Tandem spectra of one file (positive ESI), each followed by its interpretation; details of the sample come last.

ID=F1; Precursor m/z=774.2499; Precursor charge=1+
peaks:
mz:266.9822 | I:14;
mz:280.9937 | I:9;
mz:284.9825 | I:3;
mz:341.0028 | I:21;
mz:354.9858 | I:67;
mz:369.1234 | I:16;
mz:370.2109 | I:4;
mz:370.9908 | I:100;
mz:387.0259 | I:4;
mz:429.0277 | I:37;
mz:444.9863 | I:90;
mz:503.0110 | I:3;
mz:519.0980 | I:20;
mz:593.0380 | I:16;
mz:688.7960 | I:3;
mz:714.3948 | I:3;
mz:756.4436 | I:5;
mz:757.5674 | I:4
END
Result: Reads as siloxane background ion. A better scan would help confirm this. (p = 0.93). Eluted at 19.4 min.

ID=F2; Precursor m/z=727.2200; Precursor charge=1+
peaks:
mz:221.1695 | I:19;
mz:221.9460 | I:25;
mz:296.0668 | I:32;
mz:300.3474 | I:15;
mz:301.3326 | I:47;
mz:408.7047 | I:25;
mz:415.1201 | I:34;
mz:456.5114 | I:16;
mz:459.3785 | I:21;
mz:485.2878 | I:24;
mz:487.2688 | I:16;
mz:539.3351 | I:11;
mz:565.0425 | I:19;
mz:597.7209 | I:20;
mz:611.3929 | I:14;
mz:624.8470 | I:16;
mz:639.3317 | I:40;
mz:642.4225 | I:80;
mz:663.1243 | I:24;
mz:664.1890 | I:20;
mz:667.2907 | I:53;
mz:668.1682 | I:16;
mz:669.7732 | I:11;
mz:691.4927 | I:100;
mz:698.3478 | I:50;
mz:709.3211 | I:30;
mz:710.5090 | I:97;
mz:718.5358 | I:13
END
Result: Ion formula probably C34H40NaO16+. Eluted at 21.5 min.

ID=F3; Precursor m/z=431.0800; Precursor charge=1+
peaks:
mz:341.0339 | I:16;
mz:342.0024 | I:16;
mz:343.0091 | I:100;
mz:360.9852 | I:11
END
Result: Ranked ion formulas (unconfirmed): C17H19O13+, score 0.45. Eluted at 16.1 min.

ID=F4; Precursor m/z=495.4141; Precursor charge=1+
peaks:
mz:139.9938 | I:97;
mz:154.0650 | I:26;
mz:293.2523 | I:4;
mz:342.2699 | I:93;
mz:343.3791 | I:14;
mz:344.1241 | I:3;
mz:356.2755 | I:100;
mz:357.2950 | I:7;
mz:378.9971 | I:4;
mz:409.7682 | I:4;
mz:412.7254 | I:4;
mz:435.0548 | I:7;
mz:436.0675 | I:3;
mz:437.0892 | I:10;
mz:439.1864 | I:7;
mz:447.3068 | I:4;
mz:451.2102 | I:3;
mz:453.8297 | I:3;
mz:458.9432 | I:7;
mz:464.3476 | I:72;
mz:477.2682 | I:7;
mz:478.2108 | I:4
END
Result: Ion formula probably C29H55N2O4+. Much of the strong signal is not assigned to this ion. Eluted at 4.1 min.

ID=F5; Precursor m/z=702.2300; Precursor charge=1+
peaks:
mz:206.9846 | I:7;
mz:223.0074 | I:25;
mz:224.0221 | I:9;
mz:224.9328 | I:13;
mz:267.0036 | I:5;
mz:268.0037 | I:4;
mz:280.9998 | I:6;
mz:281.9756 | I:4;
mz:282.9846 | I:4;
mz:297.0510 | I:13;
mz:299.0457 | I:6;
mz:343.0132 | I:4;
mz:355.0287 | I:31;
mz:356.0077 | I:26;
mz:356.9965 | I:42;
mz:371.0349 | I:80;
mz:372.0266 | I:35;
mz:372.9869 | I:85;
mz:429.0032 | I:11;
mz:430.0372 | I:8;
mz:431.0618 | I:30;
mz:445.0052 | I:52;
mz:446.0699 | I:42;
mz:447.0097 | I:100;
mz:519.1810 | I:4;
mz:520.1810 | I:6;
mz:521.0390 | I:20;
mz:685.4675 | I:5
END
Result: Reads as siloxane background ion. A better scan would help confirm this. (p = 0.93). Eluted at 17.9 min.

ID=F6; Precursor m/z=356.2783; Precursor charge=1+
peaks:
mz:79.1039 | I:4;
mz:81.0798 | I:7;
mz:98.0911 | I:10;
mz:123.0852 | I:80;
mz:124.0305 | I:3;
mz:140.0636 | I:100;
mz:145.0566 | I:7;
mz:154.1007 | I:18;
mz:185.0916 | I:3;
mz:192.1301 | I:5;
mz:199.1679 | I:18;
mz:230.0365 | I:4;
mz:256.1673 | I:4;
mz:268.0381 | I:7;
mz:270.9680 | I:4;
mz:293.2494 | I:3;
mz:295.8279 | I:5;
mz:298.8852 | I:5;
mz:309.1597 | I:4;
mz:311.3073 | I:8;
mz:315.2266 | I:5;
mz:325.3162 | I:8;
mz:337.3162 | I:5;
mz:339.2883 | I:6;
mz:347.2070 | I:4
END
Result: Ion formula probably C20H38NO4+. Much of the strong signal is not assigned to this ion. Eluted at 8.4 min.

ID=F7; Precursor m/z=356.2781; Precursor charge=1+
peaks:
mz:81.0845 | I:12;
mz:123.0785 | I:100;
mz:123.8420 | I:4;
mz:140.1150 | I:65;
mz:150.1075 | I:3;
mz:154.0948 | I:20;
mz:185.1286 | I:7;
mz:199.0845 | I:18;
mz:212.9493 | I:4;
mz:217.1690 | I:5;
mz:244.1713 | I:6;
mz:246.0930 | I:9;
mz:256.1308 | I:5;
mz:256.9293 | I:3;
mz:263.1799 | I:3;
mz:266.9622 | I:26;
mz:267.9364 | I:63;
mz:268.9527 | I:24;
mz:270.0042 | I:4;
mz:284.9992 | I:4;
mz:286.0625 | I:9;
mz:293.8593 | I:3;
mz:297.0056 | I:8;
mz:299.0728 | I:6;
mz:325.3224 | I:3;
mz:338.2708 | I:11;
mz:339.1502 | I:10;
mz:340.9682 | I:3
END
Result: Ion formula probably C20H38NO4+. Much of the strong signal is not assigned to this ion. Eluted at 7.4 min.

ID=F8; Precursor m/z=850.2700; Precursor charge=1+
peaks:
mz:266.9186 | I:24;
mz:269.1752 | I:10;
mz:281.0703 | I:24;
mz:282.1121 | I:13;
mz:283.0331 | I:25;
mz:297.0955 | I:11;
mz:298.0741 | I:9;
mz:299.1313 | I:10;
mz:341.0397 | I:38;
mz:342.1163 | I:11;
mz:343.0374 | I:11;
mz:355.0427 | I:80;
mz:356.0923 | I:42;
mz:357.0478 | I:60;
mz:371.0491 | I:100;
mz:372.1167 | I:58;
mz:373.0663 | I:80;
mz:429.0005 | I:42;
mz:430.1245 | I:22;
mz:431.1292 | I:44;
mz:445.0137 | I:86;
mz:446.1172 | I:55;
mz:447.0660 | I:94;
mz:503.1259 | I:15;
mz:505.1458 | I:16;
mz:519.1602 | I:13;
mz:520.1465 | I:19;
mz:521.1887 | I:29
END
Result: Reads as siloxane background ion. A better scan would help confirm this. (p = 0.93). Eluted at 21.0 min.

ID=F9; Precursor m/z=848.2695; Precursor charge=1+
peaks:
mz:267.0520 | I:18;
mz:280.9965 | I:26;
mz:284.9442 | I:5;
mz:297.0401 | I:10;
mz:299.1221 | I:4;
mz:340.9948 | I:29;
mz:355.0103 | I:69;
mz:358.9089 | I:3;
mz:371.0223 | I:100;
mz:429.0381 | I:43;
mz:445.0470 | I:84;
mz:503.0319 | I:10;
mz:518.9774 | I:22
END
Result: Reads as siloxane background ion. A better scan would help confirm this. (p = 0.93). Eluted at 21.0 min.

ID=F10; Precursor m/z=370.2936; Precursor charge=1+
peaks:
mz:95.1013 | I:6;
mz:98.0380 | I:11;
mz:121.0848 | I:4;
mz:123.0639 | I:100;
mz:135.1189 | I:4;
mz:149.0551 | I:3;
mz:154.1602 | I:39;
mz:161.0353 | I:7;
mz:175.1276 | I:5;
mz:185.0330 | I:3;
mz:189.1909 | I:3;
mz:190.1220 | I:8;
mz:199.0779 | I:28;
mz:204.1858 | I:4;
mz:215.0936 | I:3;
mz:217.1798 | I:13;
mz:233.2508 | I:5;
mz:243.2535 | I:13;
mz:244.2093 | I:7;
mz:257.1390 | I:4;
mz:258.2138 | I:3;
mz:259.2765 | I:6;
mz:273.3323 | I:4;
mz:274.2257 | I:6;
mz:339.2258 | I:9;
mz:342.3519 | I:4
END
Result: Ion formula probably C21H40NO4+. (p = 0.60). Eluted at 19.6 min.
Assigned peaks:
  217.1798: C12H25O3+
  190.1220: C12H16NO+
  154.1602: C10H20N+
  123.0639: C4H11O4+
  121.0848: C5H13O3+

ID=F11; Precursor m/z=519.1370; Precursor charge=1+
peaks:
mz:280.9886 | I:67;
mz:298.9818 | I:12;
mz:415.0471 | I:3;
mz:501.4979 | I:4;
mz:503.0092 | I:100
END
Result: Reads as siloxane background ion. A better scan would help confirm this. (p = 0.93). Eluted at 18.4 min.

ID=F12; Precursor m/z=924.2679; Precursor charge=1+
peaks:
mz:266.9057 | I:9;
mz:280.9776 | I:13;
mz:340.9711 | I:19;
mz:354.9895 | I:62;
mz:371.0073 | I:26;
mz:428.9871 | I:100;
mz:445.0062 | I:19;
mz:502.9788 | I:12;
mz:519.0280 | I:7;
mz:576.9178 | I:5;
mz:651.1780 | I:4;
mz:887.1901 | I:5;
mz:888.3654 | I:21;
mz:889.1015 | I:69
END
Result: Reads as siloxane background ion. A better scan would help confirm this. (p = 0.93). Eluted at 17.2 min.

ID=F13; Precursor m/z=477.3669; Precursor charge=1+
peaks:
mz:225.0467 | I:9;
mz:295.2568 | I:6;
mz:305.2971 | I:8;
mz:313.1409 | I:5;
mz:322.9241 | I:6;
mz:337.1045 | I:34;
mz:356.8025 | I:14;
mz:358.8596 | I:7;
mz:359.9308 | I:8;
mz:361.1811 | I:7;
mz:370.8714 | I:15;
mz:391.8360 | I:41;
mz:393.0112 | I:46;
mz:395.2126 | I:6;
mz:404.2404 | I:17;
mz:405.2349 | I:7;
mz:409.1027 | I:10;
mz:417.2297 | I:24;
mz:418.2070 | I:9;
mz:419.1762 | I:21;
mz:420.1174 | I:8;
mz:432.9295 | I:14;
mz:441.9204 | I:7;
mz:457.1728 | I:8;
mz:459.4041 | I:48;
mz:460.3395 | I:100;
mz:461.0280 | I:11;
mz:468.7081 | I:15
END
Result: Ion formula probably C28H49N2O4+. Much of the strong signal is not assigned to this ion. Eluted at 17.0 min.

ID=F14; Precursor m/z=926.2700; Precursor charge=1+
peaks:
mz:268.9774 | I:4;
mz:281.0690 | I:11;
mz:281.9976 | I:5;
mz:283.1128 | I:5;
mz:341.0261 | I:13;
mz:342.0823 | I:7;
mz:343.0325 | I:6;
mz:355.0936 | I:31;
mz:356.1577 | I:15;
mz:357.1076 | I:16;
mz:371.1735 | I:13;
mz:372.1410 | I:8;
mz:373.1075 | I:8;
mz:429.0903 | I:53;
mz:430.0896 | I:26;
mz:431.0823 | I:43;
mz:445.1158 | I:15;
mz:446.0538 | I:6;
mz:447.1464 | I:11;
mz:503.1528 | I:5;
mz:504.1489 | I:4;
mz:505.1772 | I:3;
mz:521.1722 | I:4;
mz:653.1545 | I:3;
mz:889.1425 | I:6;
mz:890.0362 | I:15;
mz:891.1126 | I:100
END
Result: Reads as siloxane background ion. A better scan would help confirm this. (p = 0.93). Eluted at 17.2 min.

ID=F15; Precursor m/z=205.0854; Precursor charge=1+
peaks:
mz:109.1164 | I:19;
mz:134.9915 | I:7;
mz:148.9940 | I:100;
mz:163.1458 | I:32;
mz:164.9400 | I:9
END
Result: Ion formula probably C12H13O3+. Much of the strong signal is not assigned to this ion. Eluted at 1.4 min.

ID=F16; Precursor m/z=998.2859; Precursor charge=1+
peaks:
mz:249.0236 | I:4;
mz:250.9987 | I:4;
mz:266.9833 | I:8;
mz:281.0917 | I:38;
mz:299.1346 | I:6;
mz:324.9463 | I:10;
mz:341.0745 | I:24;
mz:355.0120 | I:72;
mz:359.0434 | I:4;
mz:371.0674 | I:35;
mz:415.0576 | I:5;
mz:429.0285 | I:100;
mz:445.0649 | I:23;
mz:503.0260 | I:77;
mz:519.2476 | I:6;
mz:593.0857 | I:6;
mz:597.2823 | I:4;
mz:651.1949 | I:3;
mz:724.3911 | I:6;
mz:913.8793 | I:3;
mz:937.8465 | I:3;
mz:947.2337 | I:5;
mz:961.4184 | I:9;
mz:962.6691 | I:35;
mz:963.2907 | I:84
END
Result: Reads as siloxane background ion. A better scan would help confirm this. (p = 0.93). Eluted at 18.7 min.

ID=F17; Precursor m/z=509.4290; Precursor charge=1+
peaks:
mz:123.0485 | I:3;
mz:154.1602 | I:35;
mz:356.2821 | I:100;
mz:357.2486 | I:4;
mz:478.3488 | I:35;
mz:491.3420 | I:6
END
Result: Tentatively Bis(1,2,2,6,6-pentamethyl-4-piperidyl) sebacate, CN1C(C)(C)CC(OC(=O)CCCCCCCCC(=O)OC2CC(C)(C)N(C)C(C)(C)C2)CC1(C)C (C30H56N2O4, [M+H]+). (p = 0.56). Eluted at 18.8 min.
Candidates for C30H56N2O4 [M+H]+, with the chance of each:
  Bis(1,2,2,6,6-pentamethyl-4-piperidyl) sebacate, CN1C(C)(C)CC(OC(=O)CCCCCCCCC(=O)OC2CC(C)(C)N(C)C(C)(C)C2)CC1(C)C: 0.56
  CN1CCC(OC(=O)C(CCCCCCCC(=O)O)C2CCN(C)C(C)(C)C2(C)C)C(C)(C)C1(C)C: 0.05
  bis(1,2,2,5,5-pentamethylpiperidin-4-yl) decanedioate, CN1CC(C)(C)C(OC(=O)CCCCCCCCC(=O)OC2CC(C)(C)N(C)CC2(C)C)CC1(C)C: 0.04
  something else: 0.35
Assigned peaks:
  356.2821: C20H38NO4+

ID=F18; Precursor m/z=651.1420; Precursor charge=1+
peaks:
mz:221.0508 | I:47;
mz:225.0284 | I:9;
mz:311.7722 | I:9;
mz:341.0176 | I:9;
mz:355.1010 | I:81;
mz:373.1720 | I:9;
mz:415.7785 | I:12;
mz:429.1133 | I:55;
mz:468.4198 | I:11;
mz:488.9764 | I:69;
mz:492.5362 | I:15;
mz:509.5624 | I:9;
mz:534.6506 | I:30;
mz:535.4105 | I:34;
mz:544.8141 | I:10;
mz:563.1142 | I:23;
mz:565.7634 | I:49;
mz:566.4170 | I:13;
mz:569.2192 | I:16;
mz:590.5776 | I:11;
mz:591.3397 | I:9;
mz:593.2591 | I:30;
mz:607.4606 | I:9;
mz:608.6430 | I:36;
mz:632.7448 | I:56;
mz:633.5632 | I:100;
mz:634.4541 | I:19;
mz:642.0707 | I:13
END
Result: Reads as siloxane background ion. A better scan would help confirm this. (p = 0.89). Eluted at 21.4 min.

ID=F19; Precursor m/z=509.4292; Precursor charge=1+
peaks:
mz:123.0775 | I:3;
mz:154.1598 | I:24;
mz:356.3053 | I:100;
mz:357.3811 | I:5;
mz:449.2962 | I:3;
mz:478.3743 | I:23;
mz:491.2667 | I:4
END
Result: Ranked ion formulas (unconfirmed): C30H57N2O4+, score 0.37. Small ions: 154.1598 C10H20N+. Eluted at 16.1 min.

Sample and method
Instrument: LTQ Velos ETD
Run type: blank
Method: LC-MS/MS lipidomics, positive mode
Data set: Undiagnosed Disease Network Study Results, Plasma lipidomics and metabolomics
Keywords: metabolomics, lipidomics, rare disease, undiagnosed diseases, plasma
